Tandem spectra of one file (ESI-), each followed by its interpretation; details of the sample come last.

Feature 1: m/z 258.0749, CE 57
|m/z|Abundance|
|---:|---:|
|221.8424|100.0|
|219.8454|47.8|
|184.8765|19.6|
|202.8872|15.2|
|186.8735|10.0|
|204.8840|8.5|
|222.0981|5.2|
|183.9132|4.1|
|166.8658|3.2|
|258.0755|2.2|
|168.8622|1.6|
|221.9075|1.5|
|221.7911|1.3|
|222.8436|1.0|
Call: Reads as inorganic or metal-containing ion. Confidence 0.80. The spectrum may be mixed. Observed at 7.3 min.

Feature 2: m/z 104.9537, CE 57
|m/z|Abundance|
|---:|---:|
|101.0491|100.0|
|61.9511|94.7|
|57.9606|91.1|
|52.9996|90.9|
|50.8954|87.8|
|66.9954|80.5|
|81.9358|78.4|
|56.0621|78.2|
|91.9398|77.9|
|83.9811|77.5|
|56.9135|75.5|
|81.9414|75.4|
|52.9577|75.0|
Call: Reads as inorganic or metal-containing ion. Confidence 0.65. Observed at 7.8 min.

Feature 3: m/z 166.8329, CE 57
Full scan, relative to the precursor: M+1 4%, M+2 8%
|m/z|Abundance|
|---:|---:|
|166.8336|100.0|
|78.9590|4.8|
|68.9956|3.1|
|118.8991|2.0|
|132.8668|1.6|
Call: Reads as inorganic or metal-containing ion. Confidence 0.65. Observed at 6.6 min.

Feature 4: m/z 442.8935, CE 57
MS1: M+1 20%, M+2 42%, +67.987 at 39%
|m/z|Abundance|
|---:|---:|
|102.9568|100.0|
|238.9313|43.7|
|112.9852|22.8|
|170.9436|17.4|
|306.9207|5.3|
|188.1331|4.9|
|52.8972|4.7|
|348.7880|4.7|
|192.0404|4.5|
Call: Reads as inorganic or metal-containing ion. Confidence 0.80. Observed at 7.4 min.

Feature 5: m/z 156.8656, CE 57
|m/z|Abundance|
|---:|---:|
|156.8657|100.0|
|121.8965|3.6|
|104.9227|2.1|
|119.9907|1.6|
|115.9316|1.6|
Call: Reads as inorganic or metal-containing ion. Confidence 0.65. Observed at 7.0 min.

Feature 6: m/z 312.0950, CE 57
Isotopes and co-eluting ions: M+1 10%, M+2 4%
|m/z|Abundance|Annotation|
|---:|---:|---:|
|134.0472|100.0|C5H4N5- loss of C6H10O6|
|179.4221|8.1||
|112.5974|8.0||
|135.7006|7.2||
|225.8953|7.1||
|63.6668|7.1||
|226.1719|6.8||
Call: Ion formula C11H14N5O6-; adduct and structure open. Confidence 0.97. Observed at 5.2 min.

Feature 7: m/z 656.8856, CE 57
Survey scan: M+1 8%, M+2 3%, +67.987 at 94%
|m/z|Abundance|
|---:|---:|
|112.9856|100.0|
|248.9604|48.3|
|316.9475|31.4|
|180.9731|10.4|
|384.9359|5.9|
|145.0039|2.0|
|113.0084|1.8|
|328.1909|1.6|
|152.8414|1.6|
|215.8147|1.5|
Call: Reads as inorganic or metal-containing ion. Confidence 0.80. Observed at 7.4 min.

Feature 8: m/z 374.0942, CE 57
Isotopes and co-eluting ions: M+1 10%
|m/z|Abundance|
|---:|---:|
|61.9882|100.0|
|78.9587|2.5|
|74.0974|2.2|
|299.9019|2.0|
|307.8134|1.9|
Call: Candidate ion formulas, none certain: C15H21ClN3O4S-, score 0.15. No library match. Observed at 8.1 min.

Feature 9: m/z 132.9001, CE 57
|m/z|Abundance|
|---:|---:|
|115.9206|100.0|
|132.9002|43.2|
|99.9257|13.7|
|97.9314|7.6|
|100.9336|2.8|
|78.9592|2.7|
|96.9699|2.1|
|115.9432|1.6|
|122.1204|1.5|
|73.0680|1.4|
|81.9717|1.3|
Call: Reads as inorganic or metal-containing ion. Confidence 0.80. The spectrum may be mixed. Observed at 6.7 min.

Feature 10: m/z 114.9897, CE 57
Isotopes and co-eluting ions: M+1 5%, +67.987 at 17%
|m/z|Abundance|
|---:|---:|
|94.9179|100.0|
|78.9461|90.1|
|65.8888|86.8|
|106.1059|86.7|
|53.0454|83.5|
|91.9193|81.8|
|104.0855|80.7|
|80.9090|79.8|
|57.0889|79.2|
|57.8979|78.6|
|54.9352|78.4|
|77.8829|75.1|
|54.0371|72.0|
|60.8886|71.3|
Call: Reads as inorganic or metal-containing ion. Confidence 0.65. Observed at 7.5 min.

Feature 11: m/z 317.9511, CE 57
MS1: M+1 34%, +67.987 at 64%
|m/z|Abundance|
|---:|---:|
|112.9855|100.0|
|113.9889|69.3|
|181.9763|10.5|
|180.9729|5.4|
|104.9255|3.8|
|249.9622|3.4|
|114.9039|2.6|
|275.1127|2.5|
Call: Reads as inorganic or metal-containing ion. Confidence 0.80. Observed at 7.5 min.

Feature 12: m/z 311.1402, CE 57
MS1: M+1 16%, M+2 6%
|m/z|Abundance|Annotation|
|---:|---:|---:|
|311.1396|100.0|precursor|
|71.0252|8.7|C2H3N2O-|
|164.0720|7.5|C9H10NO2- loss of C9H9NO|
|147.0450|7.3|C9H7O2- loss of C9H12N2O|
|163.0879|6.1|C9H11N2O- loss of C9H8O2|
|175.0871|5.7|C10H11N2O- loss of C8H8O2|
|162.8267|5.3||
|153.9263|4.7||
|56.0785|4.0||
Call: Likely Phe-Phe, NC(Cc1ccccc1)C(=O)NC(Cc1ccccc1)C(=O)O or a close isomer (C18H20N2O3, [M-H]-). Confidence 0.90. Observed at 5.6 min.
Candidates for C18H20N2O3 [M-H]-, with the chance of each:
  Phe-Phe, NC(Cc1ccccc1)C(=O)NC(Cc1ccccc1)C(=O)O, p=0.90
  not listed, p=0.10

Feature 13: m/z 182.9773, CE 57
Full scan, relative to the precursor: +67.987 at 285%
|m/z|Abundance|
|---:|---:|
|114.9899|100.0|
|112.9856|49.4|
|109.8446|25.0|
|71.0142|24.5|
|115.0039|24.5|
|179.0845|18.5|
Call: No confident formula. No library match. Observed at 7.8 min.

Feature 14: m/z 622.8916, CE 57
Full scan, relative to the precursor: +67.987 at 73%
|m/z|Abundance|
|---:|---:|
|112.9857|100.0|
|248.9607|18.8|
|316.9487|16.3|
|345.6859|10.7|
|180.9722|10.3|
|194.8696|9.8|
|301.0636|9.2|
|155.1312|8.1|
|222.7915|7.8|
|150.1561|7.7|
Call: Reads as inorganic or metal-containing ion. Confidence 0.80. Observed at 7.5 min.

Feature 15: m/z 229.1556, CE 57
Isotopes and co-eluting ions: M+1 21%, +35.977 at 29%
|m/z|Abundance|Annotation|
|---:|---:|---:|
|229.1556|100.0|precursor|
|185.1653|22.5|C10H21N2O- loss of CO2|
|116.0716|20.2|C5H10NO2- loss of C6H11NO|
|50.4077|7.0||
|70.8055|6.4||
Call: Likely formula C11H22N2O3 ([M-H]-, ion C11H21N2O3-). Class: Carboxylic acids and derivatives. Confidence 1.00. Observed at 6.6 min.
Candidates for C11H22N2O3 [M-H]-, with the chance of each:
  Leucylvaline, CC(C)CC(N)C(=O)NC(C(=O)O)C(C)C, p=0.27
  H-Ile-Val-OH, CCC(C)C(N)C(=O)NC(C(=O)O)C(C)C, p=0.12
  not listed, p=0.61

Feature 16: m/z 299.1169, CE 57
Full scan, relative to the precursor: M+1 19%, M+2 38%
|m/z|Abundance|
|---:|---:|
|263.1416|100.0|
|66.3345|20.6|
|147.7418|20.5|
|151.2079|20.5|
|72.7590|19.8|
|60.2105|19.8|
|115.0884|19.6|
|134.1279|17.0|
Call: Ion formula C14H20ClN2O3-; adduct and structure open. This ion alone may not settle the call. Observed at 6.6 min.

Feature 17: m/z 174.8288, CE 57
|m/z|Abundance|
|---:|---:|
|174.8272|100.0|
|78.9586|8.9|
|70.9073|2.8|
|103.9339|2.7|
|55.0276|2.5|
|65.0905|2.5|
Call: Reads as inorganic or metal-containing ion. Confidence 0.65. Observed at 6.8 min.

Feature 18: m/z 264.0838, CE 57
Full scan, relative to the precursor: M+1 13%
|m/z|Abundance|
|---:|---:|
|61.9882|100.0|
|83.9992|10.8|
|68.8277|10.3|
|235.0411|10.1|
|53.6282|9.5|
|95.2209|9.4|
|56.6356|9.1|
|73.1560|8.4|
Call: Ion formula C8H14N3O7-; adduct and structure open. Confidence 0.92. Observed at 6.4 min.

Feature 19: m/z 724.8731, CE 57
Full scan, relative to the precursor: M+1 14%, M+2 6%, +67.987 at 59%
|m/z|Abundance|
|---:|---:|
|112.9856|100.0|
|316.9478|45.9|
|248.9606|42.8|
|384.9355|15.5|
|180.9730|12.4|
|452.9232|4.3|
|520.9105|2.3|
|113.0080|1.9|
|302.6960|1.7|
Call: Reads as salt cluster ion (C11H7O18F6Na8-). Confidence 0.87. Observed at 7.5 min.

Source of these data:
Organism: Homo sapiens
Instrument: Thermo Q Exactive HF hybrid Orbitrap
Material: A549 cells
Strain: A549
Time: 4 days
Treatment: mock infection (DMEM only)
Sample: genotype: Human
Study: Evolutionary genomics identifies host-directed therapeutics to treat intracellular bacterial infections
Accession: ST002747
